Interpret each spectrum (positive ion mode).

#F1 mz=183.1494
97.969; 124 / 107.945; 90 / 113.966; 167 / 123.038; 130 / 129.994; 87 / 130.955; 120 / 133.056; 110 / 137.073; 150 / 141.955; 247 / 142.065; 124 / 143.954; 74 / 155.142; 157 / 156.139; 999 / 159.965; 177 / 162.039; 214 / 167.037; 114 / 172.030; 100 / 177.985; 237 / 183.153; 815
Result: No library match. No confident formula. Losses from the precursor: HCN to 156.139. tR 4.7 min.

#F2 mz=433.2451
123.081; 248 [C8H11O+] / 123.120; 106 / 135.083; 126 / 149.097; 88 [C10H13O+] / 154.958; 75 / 159.114; 126 [C7H15N2O2+] / 169.089; 99 / 193.119; 115 [C7H17N2O4+] / 215.179; 79 / 227.130; 710 [C13H15N4+] / 228.129; 86 / 229.016; 77 / 229.146; 999 [C13H17N4+] / 230.147; 222 / 243.152; 95 / 257.194; 90 / 261.088; 91 [C13H13N2O4+] / 298.247; 97 / 300.071; 113 / 315.007; 88 / 317.043; 86 / 339.276; 187 / 397.227; 278 [C22H29N4O3+] / 398.235; 84 / 414.302; 663 / 415.232; 169 / 415.302; 391 / 431.265; 122
Result: Ion formula probably C22H33N4O5+. Estimated probability 0.55. tR 4.7 min.

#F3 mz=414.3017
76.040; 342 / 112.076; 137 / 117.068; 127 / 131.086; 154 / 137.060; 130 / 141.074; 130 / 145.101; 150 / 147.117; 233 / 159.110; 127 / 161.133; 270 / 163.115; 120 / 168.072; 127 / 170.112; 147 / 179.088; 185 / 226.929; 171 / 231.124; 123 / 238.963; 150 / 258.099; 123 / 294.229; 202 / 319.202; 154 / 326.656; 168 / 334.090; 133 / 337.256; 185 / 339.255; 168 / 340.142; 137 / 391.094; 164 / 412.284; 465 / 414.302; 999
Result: Ion formula probably C26H40NO3+. tR 4.8 min.

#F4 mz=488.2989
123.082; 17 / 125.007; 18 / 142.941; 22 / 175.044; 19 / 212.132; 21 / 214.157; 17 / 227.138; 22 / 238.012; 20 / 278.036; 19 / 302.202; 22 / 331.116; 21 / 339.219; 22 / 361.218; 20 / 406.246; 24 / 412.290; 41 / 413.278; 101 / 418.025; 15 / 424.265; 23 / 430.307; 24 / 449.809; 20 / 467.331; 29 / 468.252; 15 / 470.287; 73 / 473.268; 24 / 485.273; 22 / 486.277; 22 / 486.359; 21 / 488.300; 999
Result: Ion formula probably C26H43NNaO6+. tR 4.8 min.

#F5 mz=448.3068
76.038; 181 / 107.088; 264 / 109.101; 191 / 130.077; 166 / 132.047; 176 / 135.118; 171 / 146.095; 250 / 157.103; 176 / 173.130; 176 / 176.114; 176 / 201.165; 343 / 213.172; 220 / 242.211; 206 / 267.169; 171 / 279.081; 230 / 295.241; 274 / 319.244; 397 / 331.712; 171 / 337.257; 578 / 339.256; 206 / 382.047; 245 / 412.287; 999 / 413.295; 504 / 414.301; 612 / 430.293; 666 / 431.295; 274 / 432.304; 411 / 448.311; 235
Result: Composition C26H42NO5+; not identified further. tR 4.8 min.

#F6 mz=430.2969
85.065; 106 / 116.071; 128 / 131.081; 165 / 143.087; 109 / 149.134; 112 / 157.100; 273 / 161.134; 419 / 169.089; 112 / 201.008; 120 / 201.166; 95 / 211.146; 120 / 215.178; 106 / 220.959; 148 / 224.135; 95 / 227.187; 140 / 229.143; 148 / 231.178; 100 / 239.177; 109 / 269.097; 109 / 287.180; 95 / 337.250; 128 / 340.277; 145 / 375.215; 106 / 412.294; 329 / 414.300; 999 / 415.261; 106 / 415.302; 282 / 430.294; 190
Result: Ion formula probably C26H40NO4+. tR 4.8 min.

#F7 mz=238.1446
109.066; 29 / 136.112; 102 [C9H14N+] / 150.129; 33 [C10H16N+] / 167.030; 22 / 178.123; 541 [C11H16NO+] / 179.128; 67 / 238.145; 999 [C13H20NO3+ precursor]
Result: Likely formula C13H19NO3 ([M+H]+, ion C13H20NO3+). This scan alone may not settle the call. Estimated probability 0.83. tR 4.8 min.

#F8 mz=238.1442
95.086; 34 [C7H11+] / 107.048; 29 / 129.023; 43 / 135.050; 36 / 136.114; 39 / 137.099; 48 / 147.981; 33 / 148.076; 55 [C9H10NO+] / 149.070; 29 / 150.127; 32 [C10H16N+] / 162.093; 34 [C10H12NO+] / 172.981; 38 / 175.154; 28 / 178.122; 608 [C11H16NO+] / 179.104; 28 / 180.131; 24 / 193.121; 68 / 195.138; 26 [C12H19O2+] / 238.146; 999 [C13H20NO3+ precursor]
Result: Ion formula probably C13H20NO3+. Estimated probability 0.74. tR 4.9 min.

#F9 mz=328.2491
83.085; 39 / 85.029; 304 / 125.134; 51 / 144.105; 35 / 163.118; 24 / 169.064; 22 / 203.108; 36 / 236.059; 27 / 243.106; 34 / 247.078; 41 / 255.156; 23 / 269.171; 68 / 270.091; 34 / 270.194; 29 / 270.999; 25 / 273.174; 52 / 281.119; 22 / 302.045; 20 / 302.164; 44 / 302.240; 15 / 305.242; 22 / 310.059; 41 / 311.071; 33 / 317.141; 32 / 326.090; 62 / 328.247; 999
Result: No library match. No confident formula. Small ions: 85.029 C4H5O2+, 83.085 C6H11+. tR 4.9 min.

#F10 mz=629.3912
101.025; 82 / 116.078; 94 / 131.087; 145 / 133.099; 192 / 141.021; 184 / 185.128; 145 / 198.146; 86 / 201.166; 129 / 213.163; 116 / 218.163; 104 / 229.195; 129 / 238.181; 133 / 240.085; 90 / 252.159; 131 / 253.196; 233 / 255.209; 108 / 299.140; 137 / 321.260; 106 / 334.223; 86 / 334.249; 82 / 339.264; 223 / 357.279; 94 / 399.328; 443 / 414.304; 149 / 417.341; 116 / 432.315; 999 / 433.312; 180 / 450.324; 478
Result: Ion formula probably C33H57O11+. This scan alone may not settle the call. Much of the strong signal is not assigned to this ion. tR 4.9 min.

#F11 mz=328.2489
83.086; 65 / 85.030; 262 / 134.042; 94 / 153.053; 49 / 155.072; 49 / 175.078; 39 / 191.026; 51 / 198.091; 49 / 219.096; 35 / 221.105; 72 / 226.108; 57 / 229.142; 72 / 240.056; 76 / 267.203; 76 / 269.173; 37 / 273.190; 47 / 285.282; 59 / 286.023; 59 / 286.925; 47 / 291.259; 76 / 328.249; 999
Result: Composition C18H34NO4+; not identified further. This scan alone may not settle the call. tR 4.9 min.

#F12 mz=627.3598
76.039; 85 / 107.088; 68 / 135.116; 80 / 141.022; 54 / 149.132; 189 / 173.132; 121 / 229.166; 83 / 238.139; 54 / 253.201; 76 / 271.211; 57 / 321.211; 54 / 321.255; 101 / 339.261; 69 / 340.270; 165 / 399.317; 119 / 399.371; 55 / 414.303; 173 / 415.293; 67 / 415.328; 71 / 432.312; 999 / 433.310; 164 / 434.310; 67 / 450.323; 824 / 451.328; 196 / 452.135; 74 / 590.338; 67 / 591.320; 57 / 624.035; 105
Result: Ion formula probably C32H52NO11+. What was isolated is the M+1 isotope of that ion. Estimated probability 0.65. tR 4.9 min.

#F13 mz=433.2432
81.071; 67 / 97.100; 86 / 125.097; 194 [C8H13O+] / 127.105; 58 / 141.055; 116 [C7H9O3+] / 142.060; 65 / 159.066; 139 [C7H11O4+] / 171.102; 360 [C9H15O3+] / 178.080; 67 / 179.112; 56 / 189.110; 167 / 195.168; 76 / 227.137; 190 / 239.166; 222 [C14H23O3+] / 245.140; 146 [C12H21O5+] / 257.122; 88 / 257.176; 999 [C14H25O4+] / 258.184; 113 / 259.181; 70 / 275.189; 102 / 276.195; 51 / 329.171; 55 / 338.905; 46 / 371.018; 62 / 392.311; 72 / 397.221; 536 / 401.211; 55 / 415.230; 155
Result: Ion formula probably C21H37O9+. Estimated probability 0.57. tR 4.9 min.

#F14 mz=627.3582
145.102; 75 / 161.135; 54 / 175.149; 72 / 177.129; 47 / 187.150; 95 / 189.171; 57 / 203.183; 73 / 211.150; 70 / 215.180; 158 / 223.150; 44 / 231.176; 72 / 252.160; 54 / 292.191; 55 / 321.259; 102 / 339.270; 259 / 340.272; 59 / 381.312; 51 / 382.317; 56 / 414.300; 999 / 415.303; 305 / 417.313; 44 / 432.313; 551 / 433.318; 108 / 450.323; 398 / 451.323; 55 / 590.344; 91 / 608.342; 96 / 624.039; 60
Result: Likely formula C32H51NO11 ([M+H]+, ion C32H52NO11+). Class: Steroids and steroid derivatives. What was isolated is the M+1 isotope of that ion. Estimated probability 0.85. tR 4.9 min.

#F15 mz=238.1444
136.113; 65 [C9H14N+] / 148.075; 39 / 178.124; 584 [C11H16NO+] / 179.125; 57 / 238.145; 999 [C13H20NO3+ precursor]
Result: Likely formula C13H19NO3 ([M+H]+, ion C13H20NO3+). This scan alone may not settle the call. Estimated probability 0.83. tR 4.9 min.

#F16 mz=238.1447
81.072; 44 / 94.065; 55 [C6H8N+] / 119.086; 50 [C9H11+] / 123.079; 46 / 137.062; 47 / 148.074; 103 / 178.124; 999 [C11H16NO+] / 179.129; 172 / 181.123; 53 [C11H17O2+] / 195.916; 43 / 198.955; 49 / 238.144; 950 [C13H20NO3+ precursor]
Result: Likely formula C13H19NO3 ([M+H]+, ion C13H20NO3+). This scan alone may not settle the call. Estimated probability 0.83. tR 5.0 min.

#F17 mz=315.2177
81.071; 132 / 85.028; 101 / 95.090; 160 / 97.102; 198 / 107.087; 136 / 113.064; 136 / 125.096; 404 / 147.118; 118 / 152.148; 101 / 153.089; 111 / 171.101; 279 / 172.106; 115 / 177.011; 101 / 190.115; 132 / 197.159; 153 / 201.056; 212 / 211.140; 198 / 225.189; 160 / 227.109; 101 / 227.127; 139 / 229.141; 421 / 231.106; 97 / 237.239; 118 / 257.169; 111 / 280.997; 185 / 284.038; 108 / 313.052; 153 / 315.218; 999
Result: Ion formula probably C17H31O5+. The call may need more than this one scan. tR 5.0 min.

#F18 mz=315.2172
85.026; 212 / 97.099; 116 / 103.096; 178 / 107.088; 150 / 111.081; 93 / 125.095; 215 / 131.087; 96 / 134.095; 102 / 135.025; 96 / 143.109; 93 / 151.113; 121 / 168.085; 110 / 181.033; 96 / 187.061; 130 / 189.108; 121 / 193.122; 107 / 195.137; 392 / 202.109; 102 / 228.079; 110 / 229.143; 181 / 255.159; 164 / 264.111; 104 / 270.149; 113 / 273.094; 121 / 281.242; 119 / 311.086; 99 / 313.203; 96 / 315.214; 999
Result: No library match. No confident formula. Small ions: 131.087 C10H11+, 111.081 C7H11O+. tR 5.0 min.

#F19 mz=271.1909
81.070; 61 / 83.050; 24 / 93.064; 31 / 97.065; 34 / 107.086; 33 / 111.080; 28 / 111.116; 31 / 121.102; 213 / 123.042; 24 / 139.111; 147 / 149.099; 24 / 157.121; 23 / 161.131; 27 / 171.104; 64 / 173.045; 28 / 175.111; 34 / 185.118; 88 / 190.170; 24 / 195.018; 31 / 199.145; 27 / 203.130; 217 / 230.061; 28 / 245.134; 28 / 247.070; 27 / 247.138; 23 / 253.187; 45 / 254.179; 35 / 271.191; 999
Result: Composition C15H27O4+; not identified further. This scan alone may not settle the call. tR 5.0 min.

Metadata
Source: Homo sapiens
Mass spectrometer: maXis 4G
Preparation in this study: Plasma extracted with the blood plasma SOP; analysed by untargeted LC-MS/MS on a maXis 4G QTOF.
Clinical group: liver cirrhosis
Material: blood plasma
Study: Nobel twin study blood plasma
Keywords: blood, serum, twins, NAFLD, Cirrhosis
Repository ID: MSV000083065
